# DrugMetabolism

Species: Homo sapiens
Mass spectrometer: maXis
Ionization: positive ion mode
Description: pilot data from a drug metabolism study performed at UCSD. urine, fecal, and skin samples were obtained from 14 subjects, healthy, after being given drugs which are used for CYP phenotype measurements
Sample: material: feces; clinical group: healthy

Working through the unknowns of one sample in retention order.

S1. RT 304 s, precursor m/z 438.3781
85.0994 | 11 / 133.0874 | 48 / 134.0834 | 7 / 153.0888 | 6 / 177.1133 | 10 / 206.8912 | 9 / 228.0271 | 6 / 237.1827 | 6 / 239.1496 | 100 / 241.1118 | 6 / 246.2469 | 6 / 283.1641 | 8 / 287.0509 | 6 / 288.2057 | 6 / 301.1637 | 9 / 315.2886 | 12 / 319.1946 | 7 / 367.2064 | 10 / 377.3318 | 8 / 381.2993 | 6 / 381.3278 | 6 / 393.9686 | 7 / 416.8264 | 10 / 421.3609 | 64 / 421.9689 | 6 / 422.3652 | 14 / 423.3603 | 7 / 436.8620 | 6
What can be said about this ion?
Tentative composition C23H52NO6+. This scan alone may not settle the call. Estimated probability 0.76.

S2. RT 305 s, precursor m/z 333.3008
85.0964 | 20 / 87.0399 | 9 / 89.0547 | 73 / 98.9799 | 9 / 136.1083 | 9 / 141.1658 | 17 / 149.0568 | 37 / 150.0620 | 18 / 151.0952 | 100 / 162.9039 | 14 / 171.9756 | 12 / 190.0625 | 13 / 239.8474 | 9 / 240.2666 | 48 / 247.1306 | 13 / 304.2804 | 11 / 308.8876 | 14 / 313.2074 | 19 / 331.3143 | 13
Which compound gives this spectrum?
Tentative composition C19H41O4+. This scan alone may not settle the call.

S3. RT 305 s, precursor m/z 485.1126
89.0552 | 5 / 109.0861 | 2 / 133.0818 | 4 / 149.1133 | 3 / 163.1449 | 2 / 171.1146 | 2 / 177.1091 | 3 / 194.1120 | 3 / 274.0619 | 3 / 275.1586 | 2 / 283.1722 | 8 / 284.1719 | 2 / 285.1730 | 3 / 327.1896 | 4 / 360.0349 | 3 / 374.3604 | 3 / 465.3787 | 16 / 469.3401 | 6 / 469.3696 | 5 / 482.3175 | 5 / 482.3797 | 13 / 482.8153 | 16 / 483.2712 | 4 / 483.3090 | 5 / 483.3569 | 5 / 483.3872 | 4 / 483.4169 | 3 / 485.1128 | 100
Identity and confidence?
Tentative composition C23H21F3N2NaO3S+. This ion alone may not settle the call.

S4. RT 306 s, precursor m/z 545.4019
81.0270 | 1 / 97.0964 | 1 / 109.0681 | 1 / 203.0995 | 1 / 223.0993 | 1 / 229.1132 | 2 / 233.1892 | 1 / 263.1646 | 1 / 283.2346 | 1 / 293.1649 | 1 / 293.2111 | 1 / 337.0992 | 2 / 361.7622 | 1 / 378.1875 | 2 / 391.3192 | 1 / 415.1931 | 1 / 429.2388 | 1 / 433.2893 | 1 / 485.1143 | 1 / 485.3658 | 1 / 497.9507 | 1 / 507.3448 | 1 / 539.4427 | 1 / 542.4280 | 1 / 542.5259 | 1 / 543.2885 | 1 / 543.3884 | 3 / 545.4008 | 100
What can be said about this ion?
Tentative composition C28H58NaO8+. This ion alone may not settle the call.

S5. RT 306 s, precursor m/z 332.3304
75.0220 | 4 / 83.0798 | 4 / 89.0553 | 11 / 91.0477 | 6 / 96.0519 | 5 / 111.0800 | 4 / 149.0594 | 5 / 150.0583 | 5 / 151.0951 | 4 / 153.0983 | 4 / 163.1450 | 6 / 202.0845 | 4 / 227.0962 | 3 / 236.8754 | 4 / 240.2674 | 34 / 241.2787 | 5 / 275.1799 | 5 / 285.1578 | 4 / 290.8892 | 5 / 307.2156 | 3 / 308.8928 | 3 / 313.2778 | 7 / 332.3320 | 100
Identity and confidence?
[M]+ of C23H42N; probably Benzyl-dimethyl-tetradecylammonium, CCCCCCCCCCCCCC[N+](C)(C)Cc1ccccc1 or a near isomer.

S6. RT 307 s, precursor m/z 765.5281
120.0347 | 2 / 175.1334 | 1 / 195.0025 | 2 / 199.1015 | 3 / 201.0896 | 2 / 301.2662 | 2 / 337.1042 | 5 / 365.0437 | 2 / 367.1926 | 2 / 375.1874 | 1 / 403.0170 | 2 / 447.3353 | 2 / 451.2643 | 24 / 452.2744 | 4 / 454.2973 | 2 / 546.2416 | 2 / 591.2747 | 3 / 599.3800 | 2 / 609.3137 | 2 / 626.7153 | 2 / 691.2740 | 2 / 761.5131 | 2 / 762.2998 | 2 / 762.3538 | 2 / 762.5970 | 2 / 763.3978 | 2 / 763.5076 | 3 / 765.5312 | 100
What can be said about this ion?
Tentative composition C38H78NaO13+. This ion alone may not settle the call.

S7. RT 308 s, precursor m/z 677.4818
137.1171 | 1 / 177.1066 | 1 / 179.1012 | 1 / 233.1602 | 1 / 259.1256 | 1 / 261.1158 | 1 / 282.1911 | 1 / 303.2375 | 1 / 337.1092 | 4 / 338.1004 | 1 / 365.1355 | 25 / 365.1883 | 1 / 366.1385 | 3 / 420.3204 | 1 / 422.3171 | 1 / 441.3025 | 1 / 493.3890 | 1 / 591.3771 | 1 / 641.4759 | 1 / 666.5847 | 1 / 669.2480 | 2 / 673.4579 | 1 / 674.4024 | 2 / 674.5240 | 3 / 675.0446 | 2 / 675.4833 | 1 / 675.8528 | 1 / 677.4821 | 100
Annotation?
Tentative composition C34H70NaO11+. This ion alone may not settle the call.

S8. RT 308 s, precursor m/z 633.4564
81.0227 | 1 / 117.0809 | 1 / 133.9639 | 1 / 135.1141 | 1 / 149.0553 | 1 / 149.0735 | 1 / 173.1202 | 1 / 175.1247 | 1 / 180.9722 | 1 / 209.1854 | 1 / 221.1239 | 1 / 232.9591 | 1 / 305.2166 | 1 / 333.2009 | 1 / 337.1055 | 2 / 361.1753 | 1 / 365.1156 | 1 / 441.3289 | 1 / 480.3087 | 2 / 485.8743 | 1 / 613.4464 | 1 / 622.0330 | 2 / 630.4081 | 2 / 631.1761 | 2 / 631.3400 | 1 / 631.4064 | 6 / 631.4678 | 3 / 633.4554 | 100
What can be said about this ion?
Tentative composition C32H66NaO10+. This ion alone may not settle the call.

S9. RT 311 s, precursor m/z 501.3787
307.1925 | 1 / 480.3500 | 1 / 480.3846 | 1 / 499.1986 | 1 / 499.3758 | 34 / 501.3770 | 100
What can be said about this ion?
Tentative composition C26H54NaO7+. This ion alone may not settle the call.

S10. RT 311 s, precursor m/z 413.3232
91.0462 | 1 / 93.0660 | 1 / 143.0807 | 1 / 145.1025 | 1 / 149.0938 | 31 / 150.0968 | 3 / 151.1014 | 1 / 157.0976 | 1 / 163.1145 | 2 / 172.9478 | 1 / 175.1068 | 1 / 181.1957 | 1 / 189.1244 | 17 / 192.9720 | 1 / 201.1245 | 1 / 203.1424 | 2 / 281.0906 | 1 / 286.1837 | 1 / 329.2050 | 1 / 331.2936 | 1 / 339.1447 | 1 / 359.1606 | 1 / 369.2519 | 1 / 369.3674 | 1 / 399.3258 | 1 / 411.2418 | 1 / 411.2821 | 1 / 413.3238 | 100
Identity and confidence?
No confident match or formula.

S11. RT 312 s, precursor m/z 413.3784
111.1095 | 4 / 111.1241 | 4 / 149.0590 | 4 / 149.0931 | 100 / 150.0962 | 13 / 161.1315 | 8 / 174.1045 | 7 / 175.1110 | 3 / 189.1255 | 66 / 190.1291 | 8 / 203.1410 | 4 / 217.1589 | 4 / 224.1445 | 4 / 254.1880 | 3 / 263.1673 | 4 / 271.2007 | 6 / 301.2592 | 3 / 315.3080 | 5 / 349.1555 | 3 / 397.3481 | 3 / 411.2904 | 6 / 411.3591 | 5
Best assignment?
Tentative composition C29H49O+. This ion alone may not settle the call.

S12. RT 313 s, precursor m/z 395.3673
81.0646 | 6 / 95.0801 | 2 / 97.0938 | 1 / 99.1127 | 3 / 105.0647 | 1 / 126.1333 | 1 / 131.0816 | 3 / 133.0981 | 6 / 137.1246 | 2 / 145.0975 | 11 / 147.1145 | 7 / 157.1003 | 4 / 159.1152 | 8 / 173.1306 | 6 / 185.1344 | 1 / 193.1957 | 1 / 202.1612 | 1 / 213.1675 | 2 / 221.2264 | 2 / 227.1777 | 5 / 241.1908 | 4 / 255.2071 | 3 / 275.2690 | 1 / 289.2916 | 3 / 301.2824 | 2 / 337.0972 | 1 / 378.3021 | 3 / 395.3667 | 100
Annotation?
Tentative composition C29H47+.

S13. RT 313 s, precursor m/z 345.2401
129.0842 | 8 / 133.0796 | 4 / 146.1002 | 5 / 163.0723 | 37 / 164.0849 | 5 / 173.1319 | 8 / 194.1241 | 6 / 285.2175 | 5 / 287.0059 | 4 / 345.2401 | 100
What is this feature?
Mass differences fit C2H4O2 to 285.2175. Likely formula C20H34O3 ([M+Na]+, ion C20H34NaO3+). This ion alone may not settle the call. Estimated probability 0.72.

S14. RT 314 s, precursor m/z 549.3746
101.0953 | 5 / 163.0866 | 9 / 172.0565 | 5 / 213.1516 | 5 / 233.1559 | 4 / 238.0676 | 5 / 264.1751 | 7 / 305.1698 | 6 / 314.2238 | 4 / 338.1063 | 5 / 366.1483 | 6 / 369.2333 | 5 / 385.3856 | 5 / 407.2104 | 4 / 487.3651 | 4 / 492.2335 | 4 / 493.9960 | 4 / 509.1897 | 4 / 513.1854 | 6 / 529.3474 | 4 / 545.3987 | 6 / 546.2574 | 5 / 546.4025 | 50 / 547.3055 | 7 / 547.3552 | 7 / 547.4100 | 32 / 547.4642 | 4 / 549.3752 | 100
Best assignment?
Tentative composition C32H53O7+. This scan alone may not settle the call.

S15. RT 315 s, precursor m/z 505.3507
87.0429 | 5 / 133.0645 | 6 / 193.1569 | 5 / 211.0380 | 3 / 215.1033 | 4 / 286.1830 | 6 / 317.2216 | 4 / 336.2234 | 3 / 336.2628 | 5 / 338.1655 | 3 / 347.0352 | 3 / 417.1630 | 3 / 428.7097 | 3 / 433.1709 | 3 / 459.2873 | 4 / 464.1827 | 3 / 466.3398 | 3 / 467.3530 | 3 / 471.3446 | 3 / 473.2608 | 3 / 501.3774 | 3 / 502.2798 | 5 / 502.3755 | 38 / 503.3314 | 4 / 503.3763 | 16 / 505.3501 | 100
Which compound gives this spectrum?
Tentative composition C28H50NaO6+. This ion alone may not settle the call.

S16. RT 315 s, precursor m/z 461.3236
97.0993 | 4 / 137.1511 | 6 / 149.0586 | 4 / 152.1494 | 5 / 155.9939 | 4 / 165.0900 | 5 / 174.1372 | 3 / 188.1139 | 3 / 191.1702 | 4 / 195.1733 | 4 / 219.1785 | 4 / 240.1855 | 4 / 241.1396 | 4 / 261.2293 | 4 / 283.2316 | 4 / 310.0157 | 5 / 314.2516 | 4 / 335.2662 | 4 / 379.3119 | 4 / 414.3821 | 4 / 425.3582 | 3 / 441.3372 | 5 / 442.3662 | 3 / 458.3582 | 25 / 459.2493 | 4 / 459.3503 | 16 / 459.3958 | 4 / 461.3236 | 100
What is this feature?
Tentative composition C28H45O5+. This scan alone may not settle the call.

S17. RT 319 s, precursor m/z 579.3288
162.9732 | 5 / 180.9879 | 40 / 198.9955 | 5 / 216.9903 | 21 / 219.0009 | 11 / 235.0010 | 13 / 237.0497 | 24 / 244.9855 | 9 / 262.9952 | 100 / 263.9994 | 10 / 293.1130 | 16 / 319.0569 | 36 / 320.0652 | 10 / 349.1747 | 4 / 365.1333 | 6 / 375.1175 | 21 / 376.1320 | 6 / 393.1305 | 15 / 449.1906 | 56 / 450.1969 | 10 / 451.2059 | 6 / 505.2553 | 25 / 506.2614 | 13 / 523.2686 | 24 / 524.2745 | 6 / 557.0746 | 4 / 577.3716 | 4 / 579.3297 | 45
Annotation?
Mass differences fit C4H8 to 523.2686. Tentative composition C28H52O10P+. This ion alone may not settle the call. Estimated probability 0.81.

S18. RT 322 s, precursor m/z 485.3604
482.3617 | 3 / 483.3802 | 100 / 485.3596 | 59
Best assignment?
Tentative composition C29H50NaO4+. This ion alone may not settle the call. Some main peaks are unassigned, so the spectrum may be mixed.

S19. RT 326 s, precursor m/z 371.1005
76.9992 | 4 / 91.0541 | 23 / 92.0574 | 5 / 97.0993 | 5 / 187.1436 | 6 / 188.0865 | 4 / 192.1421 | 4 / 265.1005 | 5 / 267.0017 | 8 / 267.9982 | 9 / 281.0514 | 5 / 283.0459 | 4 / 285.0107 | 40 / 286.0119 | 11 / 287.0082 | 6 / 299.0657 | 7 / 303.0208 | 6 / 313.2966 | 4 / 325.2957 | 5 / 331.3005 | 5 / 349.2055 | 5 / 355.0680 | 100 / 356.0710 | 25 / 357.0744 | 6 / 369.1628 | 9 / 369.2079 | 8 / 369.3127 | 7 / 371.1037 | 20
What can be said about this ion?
Likely siloxane background ion. Estimated probability 0.95.
